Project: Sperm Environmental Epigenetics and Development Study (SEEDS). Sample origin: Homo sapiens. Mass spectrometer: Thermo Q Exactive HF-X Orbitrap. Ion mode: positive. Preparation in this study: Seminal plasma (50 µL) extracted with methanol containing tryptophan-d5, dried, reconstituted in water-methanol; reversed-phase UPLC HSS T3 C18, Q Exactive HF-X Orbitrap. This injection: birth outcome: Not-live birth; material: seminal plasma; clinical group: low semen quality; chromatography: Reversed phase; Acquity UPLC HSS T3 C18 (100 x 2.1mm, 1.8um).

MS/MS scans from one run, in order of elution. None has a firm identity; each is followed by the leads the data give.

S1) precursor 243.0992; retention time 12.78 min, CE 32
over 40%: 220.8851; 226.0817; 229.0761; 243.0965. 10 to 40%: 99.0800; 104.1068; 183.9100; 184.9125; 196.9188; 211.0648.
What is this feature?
Fragments with one fitting formula: 104.1068 C5H14NO+. No formula scored well. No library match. The spectrum may be mixed.

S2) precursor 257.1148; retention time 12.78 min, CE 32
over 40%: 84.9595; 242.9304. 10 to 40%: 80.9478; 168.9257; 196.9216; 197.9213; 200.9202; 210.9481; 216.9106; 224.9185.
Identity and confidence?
Reads as inorganic or metal-containing ion. Estimated probability 0.80. The spectrum may be mixed.

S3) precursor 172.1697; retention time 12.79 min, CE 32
over 40%: 172.1697 [C10H22NO+ precursor]. 10 to 40%: 88.0758 [C4H10NO+]. up to 10%: 57.0702 [C4H9+]; 74.0604 [C3H8NO+]; 96.9624; 102.0913 [C5H12NO+]; 116.1071 [C6H14NO+]; 141.0029; 158.0176; 159.0133.
Which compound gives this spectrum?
[M+H]+ of C10H21NO; best candidate, uncertain: Decanamide, CCCCCCCCCC(N)=O. Estimated probability 0.53.
Structure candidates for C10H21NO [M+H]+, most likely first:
  Decanamide, CCCCCCCCCC(N)=O: 53%
  something else: 47%

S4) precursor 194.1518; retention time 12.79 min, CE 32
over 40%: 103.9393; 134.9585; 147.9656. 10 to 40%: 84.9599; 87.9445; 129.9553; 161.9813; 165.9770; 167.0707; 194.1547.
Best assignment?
Composition C10H21NNaO+; not identified further. This ion alone may not settle the call. Much of the strong signal is not assigned to this ion.

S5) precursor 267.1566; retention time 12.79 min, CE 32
over 40%: 267.1559 [C13H24NaO4+ precursor]. 10 to 40%: 155.0316 [C5H8NaO4+]. up to 10%: 72.9363; 106.9637; 209.1141 [C10H18NaO3+]; 235.1708; 235.2790; 238.9664.
Which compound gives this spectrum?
Ion formula probably C13H24NaO4+. Estimated probability 0.74.

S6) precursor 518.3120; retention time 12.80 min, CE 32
over 40%: 518.3120 [C29H44NO7+ precursor]. up to 10%: 259.1576 [C16H21NO2+•]; 270.1501 [C17H20NO2+]; 272.1636; 328.2271 [C21H30NO2+]; 373.2244 [C22H31NO4+•]; 386.2346; 454.2944 [C28H40NO4+]; 472.3052 [C28H42NO5+]; 500.3021 [C29H42NO6+].
Best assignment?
Ion formula probably C29H44NO7+. Estimated probability 0.62.

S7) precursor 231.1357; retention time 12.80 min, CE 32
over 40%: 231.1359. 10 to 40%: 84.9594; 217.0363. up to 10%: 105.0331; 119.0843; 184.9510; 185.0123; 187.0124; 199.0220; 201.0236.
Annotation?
Ion formula probably C13H20NaO2+. This ion alone may not settle the call.

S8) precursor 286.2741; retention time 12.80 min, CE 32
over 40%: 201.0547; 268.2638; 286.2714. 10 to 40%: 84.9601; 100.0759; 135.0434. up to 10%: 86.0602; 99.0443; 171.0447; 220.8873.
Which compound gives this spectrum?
Mass differences fit H2O to 268.2638. Fragments with one fitting formula: 100.0759 C5H10NO+, 86.0602 C4H8NO+. No formula scored well. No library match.

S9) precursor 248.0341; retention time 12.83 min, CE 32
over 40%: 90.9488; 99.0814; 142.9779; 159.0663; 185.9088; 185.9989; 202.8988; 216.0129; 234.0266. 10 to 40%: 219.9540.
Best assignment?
Reads as inorganic or metal-containing ion. Estimated probability 0.80.

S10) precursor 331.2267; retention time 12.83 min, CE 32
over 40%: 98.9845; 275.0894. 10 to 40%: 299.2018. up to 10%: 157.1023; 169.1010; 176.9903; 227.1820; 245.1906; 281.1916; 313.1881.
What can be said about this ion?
Fragments with one fitting formula: 169.1010 C13H13+. No formula scored well. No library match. The spectrum may be mixed.

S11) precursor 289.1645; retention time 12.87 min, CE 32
over 40%: 55.0546 [C4H7+]; 83.0856 [C6H11+]. 10 to 40%: 88.0757; 101.0963 [C6H13O+]; 106.0864. up to 10%: 57.0701 [C4H9+]; 70.0654; 107.0903; 207.0864 [C8H15O6+]; 271.2827.
Best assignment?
Ion formula probably C14H25O6+. Estimated probability 0.61.
Structure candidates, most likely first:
  1,3,10,12-tetraoxacyclooctadecane-2,11-dione, O=C1OCCCCCCOC(=O)OCCCCCCO1 as [M+H]+: 33%
  4-methyl-4-propan-2-yl-1,3-dioxolan-2-one, CC(C)C1(C)COC(=O)O1 as [2M+H]+: 4%
  something else: 63%

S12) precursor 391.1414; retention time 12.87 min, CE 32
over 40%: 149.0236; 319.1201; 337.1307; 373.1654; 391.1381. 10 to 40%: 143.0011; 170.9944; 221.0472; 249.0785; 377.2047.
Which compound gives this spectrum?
No formula scored well. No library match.

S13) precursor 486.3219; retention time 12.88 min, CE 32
over 40%: 486.3245 [C29H44NO5+ precursor]. 10 to 40%: 79.0542 [C6H7+]; 85.0287 [C4H5O2+]; 91.0537 [C7H7+]; 468.2971. up to 10%: 67.0543 [C5H7+]; 131.0850 [C10H11+]; 169.1014 [C13H13+]; 302.8185; 477.2755.
Best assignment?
Ion formula probably C29H44NO5+. Estimated probability 0.60.

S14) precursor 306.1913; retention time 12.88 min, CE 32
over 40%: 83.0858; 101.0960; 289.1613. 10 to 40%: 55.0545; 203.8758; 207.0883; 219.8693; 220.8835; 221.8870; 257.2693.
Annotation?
Ion C14H28NO6+, likely [M+NH4]+ of C14H24O6; structure open.

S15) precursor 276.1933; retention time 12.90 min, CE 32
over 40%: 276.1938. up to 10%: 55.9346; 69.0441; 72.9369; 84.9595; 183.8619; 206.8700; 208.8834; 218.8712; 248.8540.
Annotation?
Reads as inorganic or metal-containing ion. Estimated probability 0.80.

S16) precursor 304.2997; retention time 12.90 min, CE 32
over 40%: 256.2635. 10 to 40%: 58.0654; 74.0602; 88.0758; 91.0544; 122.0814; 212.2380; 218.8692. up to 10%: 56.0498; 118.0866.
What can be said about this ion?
Ion formula probably C21H38N+. The spectrum may be mixed.

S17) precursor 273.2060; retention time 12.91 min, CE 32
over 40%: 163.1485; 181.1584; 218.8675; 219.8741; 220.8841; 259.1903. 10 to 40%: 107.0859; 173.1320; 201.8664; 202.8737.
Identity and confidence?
Ion C15H29O4+, likely [M+H]+ of C15H28O4; structure open.

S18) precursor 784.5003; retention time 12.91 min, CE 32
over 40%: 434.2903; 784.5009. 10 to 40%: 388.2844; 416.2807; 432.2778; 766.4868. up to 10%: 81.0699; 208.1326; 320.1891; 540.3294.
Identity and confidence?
Fragments with one fitting formula: 81.0699 C6H9+. No formula scored well. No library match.

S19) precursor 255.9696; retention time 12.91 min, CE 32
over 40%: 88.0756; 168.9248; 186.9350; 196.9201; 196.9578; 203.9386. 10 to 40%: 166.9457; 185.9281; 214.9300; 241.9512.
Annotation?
Reads as inorganic or metal-containing ion. Estimated probability 0.80. The spectrum may be mixed.

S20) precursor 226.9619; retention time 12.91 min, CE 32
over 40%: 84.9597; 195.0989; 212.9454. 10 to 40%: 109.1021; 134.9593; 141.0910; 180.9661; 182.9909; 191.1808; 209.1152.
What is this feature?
No formula scored well. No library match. The spectrum may be mixed.

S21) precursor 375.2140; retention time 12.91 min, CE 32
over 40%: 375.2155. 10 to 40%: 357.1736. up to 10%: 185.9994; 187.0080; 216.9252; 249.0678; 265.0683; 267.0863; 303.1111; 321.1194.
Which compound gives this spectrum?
Ion formula probably C20H32NaO5+. This scan alone may not settle the call.

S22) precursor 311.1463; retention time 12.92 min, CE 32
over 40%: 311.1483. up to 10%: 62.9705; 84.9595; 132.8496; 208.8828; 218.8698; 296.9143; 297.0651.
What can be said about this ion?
Ion formula probably C14H24NaO6+. This scan alone may not settle the call.

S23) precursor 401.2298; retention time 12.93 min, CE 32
over 40%: 401.2303 [C22H34NaO5+ precursor]. up to 10%: 369.1317; 370.1288; 383.2209 [C22H32NaO4+].
Which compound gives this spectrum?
Ion formula probably C22H34NaO5+. Estimated probability 0.82.

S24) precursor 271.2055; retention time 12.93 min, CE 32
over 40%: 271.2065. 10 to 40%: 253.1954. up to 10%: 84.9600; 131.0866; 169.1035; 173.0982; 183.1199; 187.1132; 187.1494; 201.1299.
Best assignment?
Composition C19H27O+; not identified further. This scan alone may not settle the call.

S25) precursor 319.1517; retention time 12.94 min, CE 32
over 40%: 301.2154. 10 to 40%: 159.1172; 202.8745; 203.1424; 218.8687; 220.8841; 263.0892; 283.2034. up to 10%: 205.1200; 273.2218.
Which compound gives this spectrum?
Fragments with one fitting formula: 159.1172 C12H15+. No formula scored well. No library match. The spectrum may be mixed.

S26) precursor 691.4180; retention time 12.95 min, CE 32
over 40%: 357.2065 [C22H29O4+]. 10 to 40%: 63.7792; 222.6526; 241.3050.
What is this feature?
Ion formula probably C40H60NaO8+. This scan alone may not settle the call. Estimated probability 0.84.

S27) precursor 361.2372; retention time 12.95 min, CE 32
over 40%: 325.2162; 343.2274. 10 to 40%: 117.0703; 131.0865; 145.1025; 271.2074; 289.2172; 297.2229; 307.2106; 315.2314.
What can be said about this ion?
Mass differences fit H2O to 343.2274, 2 H2O to 325.2162, CH2O2 to 315.2314. Candidate ion formulas, none certain: C22H33O4+ (48% of fragment height). If right, neutral C22H32O4, [M+H]+. Under C22H33O4+: fragment formulas: 343.2274 C22H31O3+, 325.2162 C22H29O2+, 315.2314 C21H31O2+, 289.2172 C19H29O2+, 131.0865 C10H11+, 117.0703 C9H9+. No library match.

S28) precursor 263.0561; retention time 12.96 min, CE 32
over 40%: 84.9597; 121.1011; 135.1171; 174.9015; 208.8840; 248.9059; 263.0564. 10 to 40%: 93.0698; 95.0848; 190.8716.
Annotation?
Reads as inorganic or metal-containing ion. This scan alone may not settle the call. Estimated probability 0.78. The spectrum may be mixed.

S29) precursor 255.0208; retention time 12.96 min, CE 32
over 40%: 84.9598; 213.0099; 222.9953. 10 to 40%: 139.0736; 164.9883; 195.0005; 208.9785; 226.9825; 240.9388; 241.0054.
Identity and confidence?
Likely calcium adduct ion: CaC6H15O6S+. Estimated probability 0.57. The spectrum may be mixed.

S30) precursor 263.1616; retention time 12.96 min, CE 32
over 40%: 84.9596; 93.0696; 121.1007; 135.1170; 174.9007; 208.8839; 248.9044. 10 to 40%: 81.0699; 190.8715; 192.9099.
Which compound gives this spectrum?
Reads as inorganic or metal-containing ion. This scan alone may not settle the call. Estimated probability 0.78. The spectrum may be mixed.
